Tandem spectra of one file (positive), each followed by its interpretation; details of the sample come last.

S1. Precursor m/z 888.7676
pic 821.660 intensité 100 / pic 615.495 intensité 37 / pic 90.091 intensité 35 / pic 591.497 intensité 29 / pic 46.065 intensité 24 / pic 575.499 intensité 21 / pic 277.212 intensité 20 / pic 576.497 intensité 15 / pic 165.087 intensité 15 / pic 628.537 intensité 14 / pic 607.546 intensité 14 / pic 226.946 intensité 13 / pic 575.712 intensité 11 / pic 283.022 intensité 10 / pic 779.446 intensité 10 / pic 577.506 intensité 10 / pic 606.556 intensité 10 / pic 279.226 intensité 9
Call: Fragments with one fitting formula: 90.091 C4H12NO+, 46.065 C2H8N+.

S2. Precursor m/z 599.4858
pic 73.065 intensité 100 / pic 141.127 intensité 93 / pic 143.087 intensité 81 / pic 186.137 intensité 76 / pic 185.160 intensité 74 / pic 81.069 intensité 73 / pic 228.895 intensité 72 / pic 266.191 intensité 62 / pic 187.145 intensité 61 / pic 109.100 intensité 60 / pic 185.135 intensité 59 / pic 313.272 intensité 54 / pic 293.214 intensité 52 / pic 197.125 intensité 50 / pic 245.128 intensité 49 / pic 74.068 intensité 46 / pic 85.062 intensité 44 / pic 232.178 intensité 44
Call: Fragments with one fitting formula: 141.127 C9H17O+, 81.069 C6H9+.

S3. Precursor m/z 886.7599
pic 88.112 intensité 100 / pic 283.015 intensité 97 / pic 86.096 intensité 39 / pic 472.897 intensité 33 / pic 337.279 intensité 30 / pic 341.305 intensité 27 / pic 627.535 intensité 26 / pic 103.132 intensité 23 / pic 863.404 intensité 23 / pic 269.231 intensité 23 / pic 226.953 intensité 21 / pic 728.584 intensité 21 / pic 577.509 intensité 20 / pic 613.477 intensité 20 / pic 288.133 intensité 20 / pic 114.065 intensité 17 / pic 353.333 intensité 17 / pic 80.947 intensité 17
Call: Fragments with one fitting formula: 114.065 C4H8N3O+, 88.112 C5H14N+, 86.096 C5H12N+. Possible markers: 86.096 (leucine or isoleucine immonium).

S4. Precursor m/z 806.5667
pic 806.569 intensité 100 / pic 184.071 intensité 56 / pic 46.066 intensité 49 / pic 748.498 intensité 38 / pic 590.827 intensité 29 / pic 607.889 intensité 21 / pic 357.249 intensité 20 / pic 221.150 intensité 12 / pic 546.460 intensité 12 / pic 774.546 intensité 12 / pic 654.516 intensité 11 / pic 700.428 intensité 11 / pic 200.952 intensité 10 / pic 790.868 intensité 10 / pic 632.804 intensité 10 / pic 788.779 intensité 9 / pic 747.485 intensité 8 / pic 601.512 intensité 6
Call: Best ion formula, uncertain: C46H81NO8P+.

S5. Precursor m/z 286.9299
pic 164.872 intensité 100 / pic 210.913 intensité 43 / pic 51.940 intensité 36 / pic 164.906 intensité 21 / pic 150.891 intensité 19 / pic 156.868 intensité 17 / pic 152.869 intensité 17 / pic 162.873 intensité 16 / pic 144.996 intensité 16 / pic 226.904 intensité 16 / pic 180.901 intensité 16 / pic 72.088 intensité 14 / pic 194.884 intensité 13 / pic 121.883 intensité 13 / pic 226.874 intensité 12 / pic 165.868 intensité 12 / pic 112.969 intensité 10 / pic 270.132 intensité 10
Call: Likely inorganic or metal-containing ion.

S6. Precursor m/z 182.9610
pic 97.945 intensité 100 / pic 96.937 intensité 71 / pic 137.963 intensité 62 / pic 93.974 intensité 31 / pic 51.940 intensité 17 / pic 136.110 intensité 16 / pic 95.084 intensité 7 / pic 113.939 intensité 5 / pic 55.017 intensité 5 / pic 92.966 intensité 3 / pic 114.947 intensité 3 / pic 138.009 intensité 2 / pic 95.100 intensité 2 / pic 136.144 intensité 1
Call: Likely inorganic or metal-containing ion.

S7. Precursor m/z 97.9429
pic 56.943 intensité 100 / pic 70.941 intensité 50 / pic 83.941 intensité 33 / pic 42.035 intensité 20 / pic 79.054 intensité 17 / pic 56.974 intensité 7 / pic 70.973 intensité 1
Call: Likely inorganic or metal-containing ion.

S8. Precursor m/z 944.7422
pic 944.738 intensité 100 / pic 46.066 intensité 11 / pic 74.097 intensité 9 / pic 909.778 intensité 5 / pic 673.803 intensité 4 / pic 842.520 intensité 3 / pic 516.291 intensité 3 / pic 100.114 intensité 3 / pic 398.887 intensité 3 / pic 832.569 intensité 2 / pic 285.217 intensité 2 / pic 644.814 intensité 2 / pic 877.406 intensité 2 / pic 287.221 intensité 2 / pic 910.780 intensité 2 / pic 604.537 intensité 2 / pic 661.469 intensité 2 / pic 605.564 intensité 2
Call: Fragments with one fitting formula: 74.097 C4H12N+, 46.066 C2H8N+.

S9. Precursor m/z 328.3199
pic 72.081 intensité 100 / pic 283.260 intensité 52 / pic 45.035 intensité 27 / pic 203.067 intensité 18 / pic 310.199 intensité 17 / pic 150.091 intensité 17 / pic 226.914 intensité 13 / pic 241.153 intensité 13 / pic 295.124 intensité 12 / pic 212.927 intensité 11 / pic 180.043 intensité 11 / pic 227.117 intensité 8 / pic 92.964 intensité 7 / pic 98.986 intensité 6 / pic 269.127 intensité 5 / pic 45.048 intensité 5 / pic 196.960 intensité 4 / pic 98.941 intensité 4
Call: Composition C20H42NO2+; not identified further.

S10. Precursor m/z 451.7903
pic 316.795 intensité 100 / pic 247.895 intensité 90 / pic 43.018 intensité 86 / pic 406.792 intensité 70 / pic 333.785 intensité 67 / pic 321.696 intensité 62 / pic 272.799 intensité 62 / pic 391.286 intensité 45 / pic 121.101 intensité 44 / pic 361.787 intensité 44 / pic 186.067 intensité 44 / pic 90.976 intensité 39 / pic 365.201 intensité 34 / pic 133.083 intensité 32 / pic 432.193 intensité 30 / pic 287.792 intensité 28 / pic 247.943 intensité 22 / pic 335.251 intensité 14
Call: Fragments with one fitting formula: 121.101 C9H13+, 43.018 C2H3O+.

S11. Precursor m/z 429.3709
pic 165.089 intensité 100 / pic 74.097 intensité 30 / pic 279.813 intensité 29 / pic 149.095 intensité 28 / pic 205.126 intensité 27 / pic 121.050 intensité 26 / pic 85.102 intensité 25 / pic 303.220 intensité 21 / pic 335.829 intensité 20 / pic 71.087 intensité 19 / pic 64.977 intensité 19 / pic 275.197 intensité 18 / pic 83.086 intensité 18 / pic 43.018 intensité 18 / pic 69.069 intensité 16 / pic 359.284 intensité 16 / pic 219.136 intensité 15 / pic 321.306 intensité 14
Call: Fragments with one fitting formula: 85.102 C6H13+, 83.086 C6H11+, 74.097 C4H12N+, 43.018 C2H3O+.

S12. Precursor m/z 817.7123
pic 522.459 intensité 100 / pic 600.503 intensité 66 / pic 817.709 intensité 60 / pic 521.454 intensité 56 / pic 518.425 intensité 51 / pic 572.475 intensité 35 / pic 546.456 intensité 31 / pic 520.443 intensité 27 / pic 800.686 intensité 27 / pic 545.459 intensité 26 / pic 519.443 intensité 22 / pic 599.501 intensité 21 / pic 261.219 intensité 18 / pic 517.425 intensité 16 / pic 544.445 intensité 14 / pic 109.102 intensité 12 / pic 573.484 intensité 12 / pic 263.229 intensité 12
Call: Mass differences fit NH3 to 800.686.

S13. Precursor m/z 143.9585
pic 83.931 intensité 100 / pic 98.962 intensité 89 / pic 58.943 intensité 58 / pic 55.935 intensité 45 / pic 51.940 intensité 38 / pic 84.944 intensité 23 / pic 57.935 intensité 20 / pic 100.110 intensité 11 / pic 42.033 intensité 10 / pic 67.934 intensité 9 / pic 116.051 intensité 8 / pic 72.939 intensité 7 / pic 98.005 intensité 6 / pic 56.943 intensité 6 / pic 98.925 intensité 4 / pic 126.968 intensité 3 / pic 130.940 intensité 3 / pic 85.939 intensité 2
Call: Likely inorganic or metal-containing ion.

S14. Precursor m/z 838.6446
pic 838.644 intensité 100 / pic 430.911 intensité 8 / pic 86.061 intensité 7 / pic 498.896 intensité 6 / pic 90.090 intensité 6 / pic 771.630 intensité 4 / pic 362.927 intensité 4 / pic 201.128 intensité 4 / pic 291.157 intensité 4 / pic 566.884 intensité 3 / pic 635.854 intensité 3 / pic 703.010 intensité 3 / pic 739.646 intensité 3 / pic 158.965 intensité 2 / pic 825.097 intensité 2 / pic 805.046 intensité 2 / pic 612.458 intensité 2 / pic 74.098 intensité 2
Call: Fragments with one fitting formula: 86.061 C4H8NO+.

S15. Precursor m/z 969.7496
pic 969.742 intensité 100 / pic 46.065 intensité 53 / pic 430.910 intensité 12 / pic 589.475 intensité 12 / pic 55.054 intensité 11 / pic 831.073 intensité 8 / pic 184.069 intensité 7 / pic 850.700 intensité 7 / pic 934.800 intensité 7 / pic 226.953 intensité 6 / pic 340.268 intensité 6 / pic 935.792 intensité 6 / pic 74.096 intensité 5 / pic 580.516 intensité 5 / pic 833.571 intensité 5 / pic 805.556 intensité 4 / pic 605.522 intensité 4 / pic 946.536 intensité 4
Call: Fragments with one fitting formula: 74.096 C4H12N+, 55.054 C4H7+, 46.065 C2H8N+.

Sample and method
Source: Homo sapiens
MS platform: 6545 Q-TOF LC/MS
Title: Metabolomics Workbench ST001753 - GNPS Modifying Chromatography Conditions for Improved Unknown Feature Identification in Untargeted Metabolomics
